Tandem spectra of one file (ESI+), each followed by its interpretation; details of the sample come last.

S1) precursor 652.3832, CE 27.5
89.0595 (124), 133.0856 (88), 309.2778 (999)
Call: Low-mass fragments fit 133.0856 C6H13O3+, 89.0595 C4H9O2+. Candidate ion formulas, none certain: C38H54NO8+ (93% of fragment height). The first would be C38H53NO8 as [M+H]+. The spectrum may be mixed. RT 483 s.

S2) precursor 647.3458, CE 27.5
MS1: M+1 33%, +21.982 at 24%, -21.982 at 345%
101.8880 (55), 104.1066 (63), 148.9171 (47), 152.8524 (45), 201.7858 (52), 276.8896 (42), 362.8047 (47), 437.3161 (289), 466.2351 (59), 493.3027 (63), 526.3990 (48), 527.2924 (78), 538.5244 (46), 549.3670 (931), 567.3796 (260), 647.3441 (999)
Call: Losses from the precursor: HPO3 to 567.3796. Low-mass fragments fit 104.1066 C5H14NO+. RT 484 s.

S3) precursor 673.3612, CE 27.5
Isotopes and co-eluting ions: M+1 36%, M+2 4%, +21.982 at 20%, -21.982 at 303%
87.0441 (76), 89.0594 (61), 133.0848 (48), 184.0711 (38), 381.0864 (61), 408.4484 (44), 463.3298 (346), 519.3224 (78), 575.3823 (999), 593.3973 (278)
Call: Losses from the precursor: HPO3 to 593.3973. Low-mass fragments fit 89.0594 C4H9O2+, 87.0441 C4H7O2+. RT 484 s.

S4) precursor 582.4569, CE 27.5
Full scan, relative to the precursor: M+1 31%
89.0594 (66, C4H9O2+), 133.0857 (61, C6H13O3+), 283.2623 (999, C18H35O2+), 373.2083 (38)
Call: Likely CCCCCCCCCCCCCCCC(=O)OCCOCCOCCOCCOCCOCCOCCO or a close isomer (C30H60O9, [M+NH4]+). RT 484 s.
Possible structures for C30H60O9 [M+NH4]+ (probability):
- 73% CCCCCCCCCCCCCCCC(=O)OCCOCCOCCOCCOCCOCCOCCO
- 27% none of these

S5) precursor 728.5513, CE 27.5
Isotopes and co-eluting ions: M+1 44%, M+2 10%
89.0596 (163, C4H9O2+), 133.0857 (141, C6H13O3+), 177.1129 (24), 184.0732 (121), 297.2780 (999, C19H37O2+)
Call: Ion C37H78NO12+, likely [M+NH4]+ of C37H74O12; structure open. RT 485 s.
Possible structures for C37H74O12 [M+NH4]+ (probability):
- 19% CCCCCCCCCCCCCCCCC(=O)OCCOCCOCCOCCOCCOCCOCCOCCOCCOCCO (in silico)
- 81% none of these

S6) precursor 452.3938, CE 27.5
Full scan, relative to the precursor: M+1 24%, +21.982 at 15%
57.0702 (125, C4H9+), 71.0856 (149, C5H11+), 73.0650 (26), 85.0283 (45, C4H5O2+), 85.1011 (93, C6H13+), 89.0596 (999), 102.1273 (35), 133.0857 (686), 151.0962 (42, C6H15O4+), 170.9653 (24), 174.0439 (24), 177.1120 (136), 239.1481 (314, C10H23O6+), 260.3279 (26), 280.2987 (25), 367.1931 (130)
Call: Tentatively CCCCCCCCCCCCCCOCCOCCOCCOCCOCCO or a related isomer (C24H50O6, [M+NH4]+). RT 486 s.
Possible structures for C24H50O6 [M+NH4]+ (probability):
- 56% CCCCCCCCCCCCCCOCCOCCOCCOCCOCCO
- 44% none of these

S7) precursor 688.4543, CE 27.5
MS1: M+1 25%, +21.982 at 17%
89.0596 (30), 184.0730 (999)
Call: Probably PS O-30:3, C36H66NO9P, as [M+H]+. RT 486 s.

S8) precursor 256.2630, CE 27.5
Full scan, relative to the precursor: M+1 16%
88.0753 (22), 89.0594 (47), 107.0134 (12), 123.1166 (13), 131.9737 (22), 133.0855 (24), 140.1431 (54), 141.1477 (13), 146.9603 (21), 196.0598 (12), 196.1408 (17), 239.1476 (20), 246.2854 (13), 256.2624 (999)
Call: Ion formula probably C16H34NO+. RT 487 s.

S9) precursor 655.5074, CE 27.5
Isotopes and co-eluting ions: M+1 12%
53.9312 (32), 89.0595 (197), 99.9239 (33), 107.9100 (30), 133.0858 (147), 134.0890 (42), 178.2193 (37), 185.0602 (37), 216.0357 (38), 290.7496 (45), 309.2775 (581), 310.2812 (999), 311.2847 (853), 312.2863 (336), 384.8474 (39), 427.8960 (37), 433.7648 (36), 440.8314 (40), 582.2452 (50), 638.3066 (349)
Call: Low-mass fragments fit 133.0858 C6H13O3+, 89.0595 C4H9O2+. Often a marker: 89.0595 (polyethylene glycol unit); isomers are possible. RT 487 s.

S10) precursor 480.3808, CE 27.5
60.0810 (100, C3H10N+), 85.0283 (566, C4H5O2+), 86.0963 (64, C5H12N+), 95.0856 (43, C7H11+), 97.1011 (20), 104.1068 (999, C5H14NO+), 124.9997 (47, C2H6O4P+), 183.1486 (21), 184.0728 (270), 319.2985 (22), 339.2881 (21), 421.3298 (60)
Call: Tentatively 2-hydroxyicosyl 2-(trimethylazaniumyl)ethyl phosphate, CCCCCCCCCCCCCCCCCCC(O)COP(=O)([O-])OCC[N+](C)(C)C or a related isomer (C25H54NO5P, [M+H]+). The spectrum may be mixed. RT 489 s.
Possible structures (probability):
- 38% 2-hydroxyicosyl 2-(trimethylazaniumyl)ethyl phosphate, CCCCCCCCCCCCCCCCCCC(O)COP(=O)([O-])OCC[N+](C)(C)C as [M+H]+
- 6% CCCCCCCCCCCCCCCCOCC(CP(=O)(O)OCC[N+](C)(C)C)OC as [M+H]+
- 5% CCCCCCCCCCCCCCCCCC(CO)COP(=O)(O)OCC[N+](C)(C)C as [M+H]+
- 3% CC(C)CCCCCCCCCCCCCCC(CO)COP(=O)(O)OCC[N+](C)(C)C as [M+H]+
- 3% CCCCCCCCCCCCCCCCCC(COP(=O)([O-])OCC[N+](C)(C)C)OC as [M+H]+ (in silico)
- 45% none of these

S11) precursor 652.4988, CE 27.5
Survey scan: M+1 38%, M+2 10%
89.0596 (130), 133.0856 (81), 177.1120 (20), 309.2779 (999, C20H37O2+), 554.4048 (24)
Call: Tentatively CCCCCCCCC=CCCCCCCCC(=O)OCCOCCOCCOCCOCCOCCOCCOCCO or a related isomer (C34H66O10, [M+NH4]+). RT 491 s.
Possible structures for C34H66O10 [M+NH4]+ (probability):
- 58% CCCCCCCCC=CCCCCCCCC(=O)OCCOCCOCCOCCOCCOCCOCCOCCO
- 42% none of these

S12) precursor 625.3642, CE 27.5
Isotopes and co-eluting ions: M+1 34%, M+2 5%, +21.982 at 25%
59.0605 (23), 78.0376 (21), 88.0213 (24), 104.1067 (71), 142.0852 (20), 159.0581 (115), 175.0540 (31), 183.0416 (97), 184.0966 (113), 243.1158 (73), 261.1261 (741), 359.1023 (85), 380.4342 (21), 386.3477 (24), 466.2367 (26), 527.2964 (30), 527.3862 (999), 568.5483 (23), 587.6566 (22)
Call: Losses from the precursor: H3PO4 to 527.3862. Low-mass fragments fit 104.1067 C5H14NO+. RT 492 s.

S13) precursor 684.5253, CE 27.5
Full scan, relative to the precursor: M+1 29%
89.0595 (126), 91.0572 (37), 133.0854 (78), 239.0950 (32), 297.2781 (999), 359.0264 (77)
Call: Low-mass fragments fit 133.0854 C6H13O3+, 89.0595 C4H9O2+. RT 494 s.

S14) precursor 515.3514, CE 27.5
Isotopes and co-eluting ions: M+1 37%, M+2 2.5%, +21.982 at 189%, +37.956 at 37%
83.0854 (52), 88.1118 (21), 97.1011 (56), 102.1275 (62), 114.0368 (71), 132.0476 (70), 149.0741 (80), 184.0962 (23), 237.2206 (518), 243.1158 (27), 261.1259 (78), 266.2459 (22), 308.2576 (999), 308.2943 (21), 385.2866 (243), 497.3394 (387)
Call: Low-mass fragments fit 102.1275 C6H16N+, 97.1011 C7H13+, 83.0854 C6H11+. Candidate ion formulas, none certain: C27H51N2O5S+ (95% of fragment height). RT 494 s.

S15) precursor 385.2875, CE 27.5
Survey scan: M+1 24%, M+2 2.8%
57.0701 (56, C4H9+), 67.0545 (42, C5H7+), 69.0702 (34), 71.0858 (42, C5H11+), 83.0854 (67, C6H11+), 97.0646 (65, C6H9O+), 97.1010 (138, C7H13+), 102.0914 (46, C5H12NO+), 109.1008 (58, C8H13+), 109.8875 (34), 114.0368 (49, C5H8NS+), 121.1007 (69, C9H13+), 127.1120 (46, C8H15O+), 129.0546 (69), 132.0475 (194, C5H10NOS+), 149.0744 (76, C5H13N2OS+), 237.2208 (999, C16H29O+), 266.2464 (62, C17H32NO+), 303.1552 (37), 308.2576 (996, C19H34NO2+), 315.0041 (39), 317.8388 (43), 324.3326 (90), 385.2847 (87, C21H41N2O2S+ precursor)
Call: Ion formula probably C21H41N2O2S+. This ion alone may not settle the call. RT 495 s.

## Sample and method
MS platform: Thermo Q Exactive Orbitrap
Sample metadata: run type: pooled QC; method: positive mode; genotype: WT; sample source: Heart; chromatography: Reversed phase; Imtakt Cadenza CD-C18 (150 x 2.1mm, 3um)
Project: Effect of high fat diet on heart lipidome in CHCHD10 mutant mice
